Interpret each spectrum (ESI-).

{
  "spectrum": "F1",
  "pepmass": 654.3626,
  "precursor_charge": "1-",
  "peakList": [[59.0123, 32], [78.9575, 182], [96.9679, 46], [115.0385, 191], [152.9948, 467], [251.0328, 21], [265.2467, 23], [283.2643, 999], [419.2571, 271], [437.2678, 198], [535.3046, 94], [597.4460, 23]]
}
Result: Tentatively the lipid PS 23:0 (C29H56NO10P, [M+HCOO]-). Confidence 0.65. Retention 131 s. Collision energy 32.5.
Peak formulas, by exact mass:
  535.3046 C26H48O9P-
  437.2678 C21H42O7P-
  419.2571 C21H40O6P-
  283.2643 C18H35O2-
  152.9948 C3H6O5P-

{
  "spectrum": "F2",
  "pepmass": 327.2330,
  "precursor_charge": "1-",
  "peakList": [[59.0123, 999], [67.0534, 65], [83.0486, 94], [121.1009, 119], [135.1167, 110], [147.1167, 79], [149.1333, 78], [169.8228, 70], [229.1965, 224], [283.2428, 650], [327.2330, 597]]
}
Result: Tentatively the lipid FA 22:6 (C22H32O2, [M-H]-). Retention 132 s. Collision energy 32.5.

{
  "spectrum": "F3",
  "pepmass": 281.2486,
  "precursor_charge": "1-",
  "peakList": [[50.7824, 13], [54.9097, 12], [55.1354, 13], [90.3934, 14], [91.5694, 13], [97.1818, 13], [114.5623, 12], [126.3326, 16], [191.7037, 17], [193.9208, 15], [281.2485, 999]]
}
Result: The ion is C18H33O2-. May be an in-source fragment. Retention 132 s. Collision energy 32.5.

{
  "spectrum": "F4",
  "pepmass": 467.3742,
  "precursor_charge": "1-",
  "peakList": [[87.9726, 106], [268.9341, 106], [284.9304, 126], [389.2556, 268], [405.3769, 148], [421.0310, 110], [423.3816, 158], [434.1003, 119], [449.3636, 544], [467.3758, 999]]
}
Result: Tentative composition C28H51O5-. Retention 133 s. Collision energy 32.5.

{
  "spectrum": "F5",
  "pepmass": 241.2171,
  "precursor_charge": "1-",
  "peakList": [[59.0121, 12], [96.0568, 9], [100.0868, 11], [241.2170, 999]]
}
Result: The ion is C15H29O2-. May be an in-source fragment. Retention 133 s. Collision energy 32.5.

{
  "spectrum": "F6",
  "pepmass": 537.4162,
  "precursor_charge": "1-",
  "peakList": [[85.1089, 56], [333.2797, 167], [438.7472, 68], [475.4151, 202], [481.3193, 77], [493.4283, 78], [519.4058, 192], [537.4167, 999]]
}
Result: Tentative composition C32H57O6-. Confidence 0.85. Retention 134 s. Collision energy 32.5.
Peak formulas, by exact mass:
  537.4167 C32H57O6- precursor
  519.4058 C32H55O5-
  475.4151 C31H55O3-
  333.2797 C22H37O2-

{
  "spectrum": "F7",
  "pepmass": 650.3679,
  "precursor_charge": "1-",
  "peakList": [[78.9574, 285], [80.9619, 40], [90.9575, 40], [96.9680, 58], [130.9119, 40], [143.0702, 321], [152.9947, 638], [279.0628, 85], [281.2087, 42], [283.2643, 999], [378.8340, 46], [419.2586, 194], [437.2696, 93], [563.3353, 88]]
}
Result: Tentative composition C31H57NO11P-. Another ion of the same compound would help confirm this. Confidence 0.62. Retention 134 s. Collision energy 32.5.
Peak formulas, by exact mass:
  563.3353 C28H52O9P-
  437.2696 C28H37O4-
  283.2643 C18H35O2-
  279.0628 C10H16O7P-
  152.9947 C3H6O5P-
  143.0702 C7H11O3-

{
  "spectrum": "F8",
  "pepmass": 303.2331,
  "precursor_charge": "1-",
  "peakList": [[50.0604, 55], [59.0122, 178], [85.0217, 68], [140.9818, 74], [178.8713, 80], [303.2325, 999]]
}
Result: Tentative composition C20H31O2-. Retention 134 s. Collision energy 32.5.

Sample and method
Source: Homo sapiens
MS platform: Thermo Q Exactive Orbitrap
Sample metadata: clinical group: MSUD after liver transplant; material: whole blood; extract: methanol; method: reversed-phase C18, negative mode; disease state: Pool of MSUD with transplant; sample source: Whole blood
Project: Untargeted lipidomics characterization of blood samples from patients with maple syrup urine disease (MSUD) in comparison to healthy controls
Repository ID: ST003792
